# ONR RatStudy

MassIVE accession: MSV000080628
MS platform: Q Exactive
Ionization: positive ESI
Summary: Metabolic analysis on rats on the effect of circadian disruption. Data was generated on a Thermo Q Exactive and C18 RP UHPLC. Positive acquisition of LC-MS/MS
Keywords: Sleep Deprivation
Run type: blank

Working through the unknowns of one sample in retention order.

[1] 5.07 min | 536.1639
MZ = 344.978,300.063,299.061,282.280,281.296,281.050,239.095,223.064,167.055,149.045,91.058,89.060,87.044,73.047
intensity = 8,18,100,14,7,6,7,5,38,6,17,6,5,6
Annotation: Reads as siloxane background ion. Confidence 0.95.

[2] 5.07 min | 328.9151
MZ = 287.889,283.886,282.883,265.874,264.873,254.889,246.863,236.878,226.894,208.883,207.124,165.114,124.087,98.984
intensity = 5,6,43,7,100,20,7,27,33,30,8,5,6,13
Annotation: Reads as inorganic or metal-containing ion. Confidence 0.80.

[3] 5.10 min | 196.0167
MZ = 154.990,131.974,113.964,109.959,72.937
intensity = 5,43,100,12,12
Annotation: Reads as inorganic or metal-containing ion. Confidence 0.80.

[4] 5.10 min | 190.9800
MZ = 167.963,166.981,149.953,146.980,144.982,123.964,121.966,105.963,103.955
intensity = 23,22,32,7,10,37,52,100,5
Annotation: Reads as inorganic or metal-containing ion. Confidence 0.80.

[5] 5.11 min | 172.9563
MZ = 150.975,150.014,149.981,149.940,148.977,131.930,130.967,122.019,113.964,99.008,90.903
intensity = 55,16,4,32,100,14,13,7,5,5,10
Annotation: Reads as inorganic or metal-containing ion. Confidence 0.80.

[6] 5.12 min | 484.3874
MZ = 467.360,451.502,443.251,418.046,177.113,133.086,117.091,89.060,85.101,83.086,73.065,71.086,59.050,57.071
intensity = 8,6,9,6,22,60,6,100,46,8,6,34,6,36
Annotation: Tentatively CCCCCCCCCCOCCOCCOCCOCCOCCOCCOCCO or a related isomer (C24H50O8, [M+NH4]+). Likely class: Organooxygen compounds. Confidence 0.66.
Peak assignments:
  57.071: C4H9+
  59.050: C3H7O+
  71.086: C5H11+
  73.065: C4H9O+
  83.086: C6H11+
  85.101: C6H13+
  89.060: C4H9O2+
  117.091: C6H13O2+
  133.086: C6H13O3+
  177.113: C8H17O4+
  467.360: C24H51O8+ (loss of NH3)
Possible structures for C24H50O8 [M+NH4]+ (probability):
  CCCCCCCCCCOCCOCCOCCOCCOCCOCCOCCO: 0.66
  CC(C)CCCCCCCOCCOCCOCCOCCOCCOCCOCCO: 0.03
  not listed: 0.31

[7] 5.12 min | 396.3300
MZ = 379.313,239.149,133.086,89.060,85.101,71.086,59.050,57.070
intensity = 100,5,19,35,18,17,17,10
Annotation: Likely formula C20H42O6 ([M+NH4]+, ion C20H46NO6+). Likely class: Organooxygen compounds. Confidence 0.92.
Peak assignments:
  57.070: C4H9+
  59.050: C3H7O+
  71.086: C5H11+
  85.101: C6H13+
  89.060: C4H9O2+
  133.086: C6H13O3+
  239.149: C10H23O6+ (loss of C10H23N)
Possible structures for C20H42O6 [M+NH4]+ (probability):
  2-[2-[2-[2-(2-decoxyethoxy)ethoxy]ethoxy]ethoxy]ethanol, CCCCCCCCCCOCCOCCOCCOCCOCCO: 0.52
  CCCCC(C)CCCCOCCOCCOCCOCCOCCO: 0.06
  CCCCCCC(C)CCOCCOCCOCCOCCOCCO: 0.05
  CC(C)CCCCCCCOCCOCCOCCOCCOCCO: 0.04
  CCCCCC(C)CCCOCCOCCOCCOCCOCCO: 0.04
  not listed: 0.29

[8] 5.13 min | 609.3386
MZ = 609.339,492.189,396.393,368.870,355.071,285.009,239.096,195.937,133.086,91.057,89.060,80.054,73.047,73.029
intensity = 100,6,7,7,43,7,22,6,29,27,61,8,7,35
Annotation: The ion is C34H50NaO8+. This ion alone may not settle the call.

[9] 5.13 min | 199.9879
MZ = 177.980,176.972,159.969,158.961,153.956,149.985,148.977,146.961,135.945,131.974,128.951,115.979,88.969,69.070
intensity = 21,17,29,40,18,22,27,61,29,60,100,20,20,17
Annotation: Reads as inorganic or metal-containing ion. Confidence 0.80.

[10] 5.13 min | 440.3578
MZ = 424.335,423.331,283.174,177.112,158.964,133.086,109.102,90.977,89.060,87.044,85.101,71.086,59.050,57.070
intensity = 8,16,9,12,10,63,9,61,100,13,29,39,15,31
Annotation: Tentatively CCCCCCCCCCOCCOCCOCCOCCOCCOCCO or a related isomer (C22H46O7, [M+NH4]+). Likely class: Organooxygen compounds. Confidence 0.60.
Peak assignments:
  57.070: C4H9+
  59.050: C3H7O+
  71.086: C5H11+
  85.101: C6H13+
  87.044: C4H7O2+
  89.060: C4H9O2+
  109.102: C8H13+
  133.086: C6H13O3+
  177.112: C8H17O4+
  283.174: C12H27O7+ (loss of C10H23N)
  423.331: C22H47O7+ (loss of NH3)
Possible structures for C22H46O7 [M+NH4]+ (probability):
  CCCCCCCCCCOCCOCCOCCOCCOCCOCCO: 0.60
  CC(C)CCCCCCCOCCOCCOCCOCCOCCOCCO: 0.06
  not listed: 0.34

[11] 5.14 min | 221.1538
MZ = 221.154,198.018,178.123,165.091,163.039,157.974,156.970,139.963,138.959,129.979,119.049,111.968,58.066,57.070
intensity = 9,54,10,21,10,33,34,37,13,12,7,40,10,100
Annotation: Likely formula C14H20O2 ([M+H]+, ion C14H21O2+). Much of the strong signal is not assigned to this ion.

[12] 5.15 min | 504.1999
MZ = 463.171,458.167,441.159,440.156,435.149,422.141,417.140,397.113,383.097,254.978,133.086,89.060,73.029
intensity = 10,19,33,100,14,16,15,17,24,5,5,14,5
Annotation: Small ions: 89.060 C4H9O2+, 73.029 C3H5O2+. No confident formula. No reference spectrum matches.

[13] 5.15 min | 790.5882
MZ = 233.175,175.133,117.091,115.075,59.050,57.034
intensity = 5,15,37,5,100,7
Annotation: [M+NH4]+ of C39H80O14, probably CC(O)COC(C)COC(C)COC(C)COC(C)COC(C)COC(C)COC(C)COC(C)COC(C)COC(C)COC(C)COC(C)CO. Likely class: Organooxygen compounds. Confidence 0.77.
Peak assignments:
  57.034: C3H5O+
  59.050: C3H7O+
  115.075: C6H11O2+
  117.091: C6H13O2+
  175.133: C9H19O3+
  233.175: C12H25O4+
Possible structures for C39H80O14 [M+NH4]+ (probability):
  CC(O)COC(C)COC(C)COC(C)COC(C)COC(C)COC(C)COC(C)COC(C)COC(C)COC(C)COC(C)COC(C)CO: 0.77
  not listed: 0.23

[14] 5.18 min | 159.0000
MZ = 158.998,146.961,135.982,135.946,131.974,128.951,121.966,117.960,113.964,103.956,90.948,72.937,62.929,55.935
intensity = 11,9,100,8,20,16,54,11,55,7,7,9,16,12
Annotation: Reads as inorganic or metal-containing ion. Confidence 0.80.

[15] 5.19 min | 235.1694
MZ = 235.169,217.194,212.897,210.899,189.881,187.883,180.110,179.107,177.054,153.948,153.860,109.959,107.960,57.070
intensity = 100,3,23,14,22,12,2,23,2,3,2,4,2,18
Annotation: Likely formula C15H22O2 ([M+H]+, ion C15H23O2+).

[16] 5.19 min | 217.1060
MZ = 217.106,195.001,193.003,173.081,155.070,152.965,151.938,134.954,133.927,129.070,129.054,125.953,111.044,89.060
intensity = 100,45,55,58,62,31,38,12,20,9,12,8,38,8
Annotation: Tentatively Lactone G (AA-DEG), O=C1CCCCC(=O)OCCOCCO1 or a related isomer (C10H16O5, [M+H]+).

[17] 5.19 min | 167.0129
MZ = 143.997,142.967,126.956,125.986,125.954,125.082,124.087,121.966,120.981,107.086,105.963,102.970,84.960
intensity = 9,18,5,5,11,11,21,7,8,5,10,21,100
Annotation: Reads as calcium adduct ion (CaC5H7N2O2+). Confidence 0.89.

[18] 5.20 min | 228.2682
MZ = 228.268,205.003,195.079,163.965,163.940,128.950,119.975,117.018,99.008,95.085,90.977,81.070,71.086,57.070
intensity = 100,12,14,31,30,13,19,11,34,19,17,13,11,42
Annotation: Ion formula probably C15H34N+.

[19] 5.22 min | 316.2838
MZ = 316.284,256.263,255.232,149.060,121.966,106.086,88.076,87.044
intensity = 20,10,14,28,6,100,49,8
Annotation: [M+H]+ of C18H37NO3; probably N,N-bis(2-hydroxyethyl)tetradecanamide, CCCCCCCCCCCCCC(=O)N(CCO)CCO or a near isomer. Confidence 0.70.
Peak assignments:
  87.044: C4H7O2+
  88.076: C4H10NO+
  106.086: C4H12NO2+
  255.232: C16H31O2+ (loss of C2H7NO)
  256.263: C16H34NO+ (loss of C2H4O2)
  316.284: C18H38NO3+ (precursor)
Possible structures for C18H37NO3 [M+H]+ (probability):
  N,N-bis(2-hydroxyethyl)tetradecanamide, CCCCCCCCCCCCCC(=O)N(CCO)CCO: 0.70
  not listed: 0.30

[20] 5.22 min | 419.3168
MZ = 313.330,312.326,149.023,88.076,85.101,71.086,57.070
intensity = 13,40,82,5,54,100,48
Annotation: Likely formula C26H42O4 ([M+H]+, ion C26H43O4+). Likely class: Benzene and substituted derivatives. Confidence 0.95.
Peak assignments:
  57.070: C4H9+
  71.086: C5H11+
  85.101: C6H13+
  149.023: C8H5O3+
Possible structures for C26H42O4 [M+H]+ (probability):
  Diisononyl phthalate, CC(C)CCCCCCOC(=O)c1ccccc1C(=O)OCCCCCCC(C)C: 0.30
  Bis(3,5,5-trimethylhexyl) phthalate, CC(CCOC(=O)c1ccccc1C(=O)OCCC(C)CC(C)(C)C)CC(C)(C)C: 0.05
  bis(2,4-dimethylheptyl) benzene-1,2-dicarboxylate, CCCC(C)CC(C)COC(=O)c1ccccc1C(=O)OCC(C)CC(C)CCC: 0.03
  not listed: 0.62

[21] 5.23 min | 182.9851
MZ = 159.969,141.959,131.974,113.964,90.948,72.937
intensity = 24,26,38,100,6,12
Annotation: Reads as inorganic or metal-containing ion. Confidence 0.80.

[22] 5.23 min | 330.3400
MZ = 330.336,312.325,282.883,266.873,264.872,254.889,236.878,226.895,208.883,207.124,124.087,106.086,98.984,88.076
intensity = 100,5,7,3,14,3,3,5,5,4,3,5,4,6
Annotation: Small ions: 106.086 C4H12NO2+, 88.076 C4H10NO+. No confident formula. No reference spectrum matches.

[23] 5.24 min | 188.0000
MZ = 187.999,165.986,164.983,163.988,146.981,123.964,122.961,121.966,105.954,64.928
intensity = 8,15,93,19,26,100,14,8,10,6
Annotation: Reads as inorganic or metal-containing ion. Confidence 0.80.

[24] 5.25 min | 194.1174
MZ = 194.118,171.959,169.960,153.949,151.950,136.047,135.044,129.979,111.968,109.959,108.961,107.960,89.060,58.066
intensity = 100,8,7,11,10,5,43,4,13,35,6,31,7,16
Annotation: Likely formula C11H15NO2 ([M+H]+, ion C11H16NO2+).

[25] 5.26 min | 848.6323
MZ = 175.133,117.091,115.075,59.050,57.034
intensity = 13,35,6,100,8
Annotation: [M+NH4]+ of C42H86O15, probably CC(O)COC(C)COC(C)COC(C)COC(C)COC(C)COC(C)COC(C)COC(C)COC(C)COC(C)COC(C)COC(C)COC(C)CO. Confidence 0.78.
Peak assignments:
  57.034: C3H5O+
  59.050: C3H7O+
  115.075: C6H11O2+
  117.091: C6H13O2+
  175.133: C9H19O3+
Possible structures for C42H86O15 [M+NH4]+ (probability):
  CC(O)COC(C)COC(C)COC(C)COC(C)COC(C)COC(C)COC(C)COC(C)COC(C)COC(C)COC(C)COC(C)COC(C)CO: 0.78
  not listed: 0.22

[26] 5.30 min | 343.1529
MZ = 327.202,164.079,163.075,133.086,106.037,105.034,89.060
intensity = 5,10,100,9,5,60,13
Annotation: [M+H]+ of C20H22O5; best candidate, uncertain: Di(propylene glycol) dibenzoate, CC(COCC(C)OC(=O)c1ccccc1)OC(=O)c1ccccc1. Likely class: Benzene and substituted derivatives. Confidence 0.59.
Peak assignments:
  105.034: C7H5O+
  163.075: C10H11O2+ (loss of C10H12O3)
Possible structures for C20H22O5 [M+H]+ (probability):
  Di(propylene glycol) dibenzoate, CC(COCC(C)OC(=O)c1ccccc1)OC(=O)c1ccccc1: 0.59
  2-(2-benzoyloxypropoxy)propyl benzoate, CC(COC(=O)c1ccccc1)OCC(C)OC(=O)c1ccccc1: 0.11
  3-(3-benzoyloxypropoxy)propyl benzoate, O=C(OCCCOCCCOC(=O)c1ccccc1)c1ccccc1: 0.10
  2-(1-benzoyloxypropan-2-yloxy)propyl benzoate, CC(COC(=O)c1ccccc1)OC(C)COC(=O)c1ccccc1: 0.09
  not listed: 0.11

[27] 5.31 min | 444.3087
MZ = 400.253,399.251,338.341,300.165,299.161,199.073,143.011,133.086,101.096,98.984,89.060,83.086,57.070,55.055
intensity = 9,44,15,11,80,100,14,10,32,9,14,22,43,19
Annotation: Likely formula C20H43O7P ([M+NH4]+, ion C20H47NO7P+). Confidence 0.82.
Peak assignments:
  55.055: C4H7+
  57.070: C4H9+
  83.086: C6H11+
  89.060: C4H9O2+
  98.984: H4O4P+
  101.096: C6H13O+
  133.086: C6H13O3+
  143.011: C2H8O5P+
  199.073: C6H16O5P+
  299.161: C12H28O6P+ (loss of C8H19NO)
  399.251: C18H40O7P+ (loss of C2H7N)
Possible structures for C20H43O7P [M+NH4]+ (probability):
  CCCCCCOCCOP(=O)(OCCOCCCC)OCCOCCCC (in silico): 0.10
  not listed: 0.90

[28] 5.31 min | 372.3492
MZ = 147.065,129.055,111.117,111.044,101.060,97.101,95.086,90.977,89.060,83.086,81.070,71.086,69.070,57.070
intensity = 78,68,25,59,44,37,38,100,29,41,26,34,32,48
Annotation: The ion is C22H46NO3+. Confidence 0.91.
Peak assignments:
  57.070: C4H9+
  69.070: C5H9+
  71.086: C5H11+
  81.070: C6H9+
  83.086: C6H11+
  95.086: C7H11+
  97.101: C7H13+
  101.060: C5H9O2+
  111.044: C6H7O2+
  111.117: C8H15+
  129.055: C6H9O3+

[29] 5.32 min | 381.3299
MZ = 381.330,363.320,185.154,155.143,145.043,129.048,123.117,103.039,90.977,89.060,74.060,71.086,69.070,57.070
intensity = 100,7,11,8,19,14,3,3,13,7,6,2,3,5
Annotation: Neutral losses: H2O to 363.320. Small ions: 123.117 C9H15+, 103.039 C4H7O3+, 89.060 C4H9O2+, 74.060 C3H8NO+, 71.086 C5H11+, 69.070 C5H9+, 57.070 C4H9+. Possible markers: 89.060 (polyethylene glycol unit). No confident formula. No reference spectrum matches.
